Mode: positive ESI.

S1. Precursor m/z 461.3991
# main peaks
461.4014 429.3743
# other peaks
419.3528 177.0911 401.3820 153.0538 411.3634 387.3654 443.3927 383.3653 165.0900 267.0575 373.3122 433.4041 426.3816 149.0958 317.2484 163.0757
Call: C30H53O3+; most likely C30H52O3 as [M+H]+. No structure assigned. Confidence 0.81. RT 5.1 min.
Candidates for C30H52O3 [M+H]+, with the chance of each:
8% COC1Cc2c(C)c(O)c(C)c(C)c2OC1(C)CCCC(C)CCCC(C)CCCC(C)C
7% COC(C)(CCCC(C)CCCC(C)CCCC(C)C)CCC1=C(C)C(=O)C(C)=C(C)C1=O
6% COCc1c(C)c(C)c(O)c2c1OC(C)(CCCC(C)CCCC(C)CCCC(C)C)CC2
6% COC12OC(C)(CCCC(C)CCCC(C)CCCC(C)C)CCC1=C(C)C(=O)C(C)=C2C
4% COCc1c(C)c2c(c(C)c1O)CCC(C)(CCCC(C)CCCC(C)CCCC(C)C)O2
69% something else
Peak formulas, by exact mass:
149.0958 C10H13O+
153.0538 C8H9O3+
163.0757 C10H11O2+
165.0900 C10H13O2+
177.0911 C11H13O2+
317.2484 C21H33O2+
373.3122 C25H41O2+
383.3653 C28H47+
411.3634 C29H47O+
419.3528 C27H47O3+
429.3743 C29H49O2+
433.4041 C29H53O2+
461.4014 precursor

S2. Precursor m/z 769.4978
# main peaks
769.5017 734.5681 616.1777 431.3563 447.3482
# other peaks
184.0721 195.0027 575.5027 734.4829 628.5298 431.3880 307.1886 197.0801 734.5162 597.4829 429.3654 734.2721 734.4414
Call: Best ion formula, uncertain: C40H75NaO10P+. RT 5.4 min.

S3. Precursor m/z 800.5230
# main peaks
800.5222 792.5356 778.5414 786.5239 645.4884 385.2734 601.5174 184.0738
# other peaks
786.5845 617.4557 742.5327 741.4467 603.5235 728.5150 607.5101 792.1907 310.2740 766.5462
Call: Best ion formula, uncertain: C44H76NNaO8P+. Another ion of the same compound would help confirm this. RT 5.5 min.

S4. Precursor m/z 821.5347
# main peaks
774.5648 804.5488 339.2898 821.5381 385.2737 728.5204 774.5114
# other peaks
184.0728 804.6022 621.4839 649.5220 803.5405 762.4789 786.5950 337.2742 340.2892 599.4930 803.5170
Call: Best ion formula, uncertain: C46H78O10P+. RT 5.1 min.

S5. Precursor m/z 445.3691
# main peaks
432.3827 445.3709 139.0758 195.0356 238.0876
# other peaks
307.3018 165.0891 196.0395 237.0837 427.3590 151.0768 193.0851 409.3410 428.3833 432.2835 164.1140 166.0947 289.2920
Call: Best ion formula, uncertain: C29H49O3+. A better scan would help confirm this. Much of the strong signal is not assigned to this ion. RT 5.5 min.

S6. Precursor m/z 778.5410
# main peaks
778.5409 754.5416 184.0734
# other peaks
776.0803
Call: Best ion formula, uncertain: C44H77NO8P+. RT 5.3 min.

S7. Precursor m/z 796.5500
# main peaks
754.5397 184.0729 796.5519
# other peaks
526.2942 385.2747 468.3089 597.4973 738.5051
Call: Best ion formula, uncertain: C44H79NO9P+. Confidence 0.61. RT 5.6 min.
Peak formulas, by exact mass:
184.0729 C5H15NO4P+
526.2942 C27H45NO7P+
754.5397 C42H77NO8P+
796.5519 precursor

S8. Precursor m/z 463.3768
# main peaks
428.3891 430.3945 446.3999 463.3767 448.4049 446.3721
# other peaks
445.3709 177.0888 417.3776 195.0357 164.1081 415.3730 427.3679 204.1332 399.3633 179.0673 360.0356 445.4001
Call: The ion is C29H51O4+. A better scan would help confirm this. Much of the strong signal is not assigned to this ion. RT 5.0 min.

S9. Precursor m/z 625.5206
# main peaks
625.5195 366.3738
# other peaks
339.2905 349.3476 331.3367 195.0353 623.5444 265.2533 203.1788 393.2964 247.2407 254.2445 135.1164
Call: Best ion formula, uncertain: C41H69O4+. A better scan would help confirm this. RT 5.4 min.

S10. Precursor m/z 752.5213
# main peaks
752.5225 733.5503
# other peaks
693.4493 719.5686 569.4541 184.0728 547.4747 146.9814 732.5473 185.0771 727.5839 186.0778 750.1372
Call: Best ion formula, uncertain: C40H76NNaO8P+. RT 5.6 min.

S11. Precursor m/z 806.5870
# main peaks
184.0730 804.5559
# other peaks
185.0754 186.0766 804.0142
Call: Likely the lipid PS 37:0 (C43H84NO10P, [M+H]+). RT 5.6 min.

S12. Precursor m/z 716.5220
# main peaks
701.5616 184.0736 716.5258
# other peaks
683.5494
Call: Best ion formula, uncertain: C39H75NO8P+. Much of the strong signal is not assigned to this ion. RT 5.3 min.

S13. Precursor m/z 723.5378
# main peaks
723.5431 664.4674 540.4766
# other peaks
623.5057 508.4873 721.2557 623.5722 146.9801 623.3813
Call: Tentatively the lipid SM 34:2;O2 (C39H77N2O6P, [M+Na]+). Confidence 0.53. RT 5.3 min.
Peak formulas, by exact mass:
664.4674 C36H68NNaO6P+
723.5431 precursor

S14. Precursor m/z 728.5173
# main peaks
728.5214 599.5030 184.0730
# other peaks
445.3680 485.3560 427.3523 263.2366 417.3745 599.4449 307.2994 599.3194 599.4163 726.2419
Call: Best ion formula, uncertain: C40H75NO8P+. A better scan would help confirm this. Confidence 0.69. RT 5.1 min.
Peak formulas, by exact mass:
184.0730 C5H15NO4P+
445.3680 C29H49O3+
599.5030 C39H67O4+
728.5214 precursor

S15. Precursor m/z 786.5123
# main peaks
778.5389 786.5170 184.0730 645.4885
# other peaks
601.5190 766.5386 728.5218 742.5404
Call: Best ion formula, uncertain: C45H73NO8P+. A better scan would help confirm this. Much of the strong signal is not assigned to this ion. RT 5.5 min.

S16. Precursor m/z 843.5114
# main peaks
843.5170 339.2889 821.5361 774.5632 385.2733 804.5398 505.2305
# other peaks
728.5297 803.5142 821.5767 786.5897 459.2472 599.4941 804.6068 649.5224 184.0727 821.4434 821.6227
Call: Best ion formula, uncertain: C46H77NaO10P+. A better scan would help confirm this. RT 5.1 min.

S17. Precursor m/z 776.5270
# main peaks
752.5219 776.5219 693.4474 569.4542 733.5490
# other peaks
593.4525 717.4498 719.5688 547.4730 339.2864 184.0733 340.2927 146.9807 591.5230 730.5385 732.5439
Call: Best ion formula, uncertain: C44H75NO8P+. A better scan would help confirm this. RT 5.6 min.

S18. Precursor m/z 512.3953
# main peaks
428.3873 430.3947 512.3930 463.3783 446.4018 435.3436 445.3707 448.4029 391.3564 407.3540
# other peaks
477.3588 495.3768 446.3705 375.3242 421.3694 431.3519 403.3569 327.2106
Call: The ion is C29H54NO6+. A better scan would help confirm this. RT 5.1 min.

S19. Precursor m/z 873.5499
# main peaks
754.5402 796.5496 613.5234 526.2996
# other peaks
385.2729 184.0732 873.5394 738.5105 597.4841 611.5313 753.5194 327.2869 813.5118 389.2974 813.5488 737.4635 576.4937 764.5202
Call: Best ion formula, uncertain: C46H82O13P+. RT 5.6 min.

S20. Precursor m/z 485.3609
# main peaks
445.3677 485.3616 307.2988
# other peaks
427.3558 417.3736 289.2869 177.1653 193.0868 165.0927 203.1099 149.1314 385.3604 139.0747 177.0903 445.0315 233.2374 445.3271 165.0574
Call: C29H50NaO4+; most likely C29H50O4 as [M+Na]+. No structure assigned. Another ion of the same compound would help confirm this. Confidence 0.77. RT 5.1 min.
Peak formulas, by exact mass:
193.0868 C11H13O3+
417.3736 C28H49O2+
485.3616 precursor

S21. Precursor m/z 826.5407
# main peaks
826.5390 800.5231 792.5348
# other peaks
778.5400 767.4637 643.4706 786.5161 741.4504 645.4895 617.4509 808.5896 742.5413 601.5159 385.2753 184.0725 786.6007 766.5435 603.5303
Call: Best ion formula, uncertain: C46H78NNaO8P+. A better scan would help confirm this. RT 5.5 min.

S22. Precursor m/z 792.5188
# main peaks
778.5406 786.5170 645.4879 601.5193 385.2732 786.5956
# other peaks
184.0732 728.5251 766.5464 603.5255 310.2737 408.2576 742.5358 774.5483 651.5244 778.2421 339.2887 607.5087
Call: Best ion formula, uncertain: C44H75NO9P+. A better scan would help confirm this. RT 5.5 min.

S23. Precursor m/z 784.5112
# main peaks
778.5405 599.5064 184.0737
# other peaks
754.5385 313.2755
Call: The ion is C42H75NO10P+. Much of the strong signal is not assigned to this ion. RT 5.3 min.

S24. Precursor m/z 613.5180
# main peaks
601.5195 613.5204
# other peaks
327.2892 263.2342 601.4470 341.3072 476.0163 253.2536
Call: Tentative formulas, best first: C40H69O4+ (81% of fragment height). The first would be C40H68O4 as [M+H]+. RT 5.6 min.

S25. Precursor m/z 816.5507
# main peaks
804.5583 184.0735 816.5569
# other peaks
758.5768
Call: Best ion formula, uncertain: C47H79NO8P+. RT 5.5 min.
Peak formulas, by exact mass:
184.0735 C5H15NO4P+
816.5569 precursor

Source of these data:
Source: Rattus norvegicus
Preparation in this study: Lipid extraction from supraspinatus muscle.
Time: 10 days after surgery
Material: supraspinatus muscle
Setting: right shoulder
Health: rotator cuff tear
Title: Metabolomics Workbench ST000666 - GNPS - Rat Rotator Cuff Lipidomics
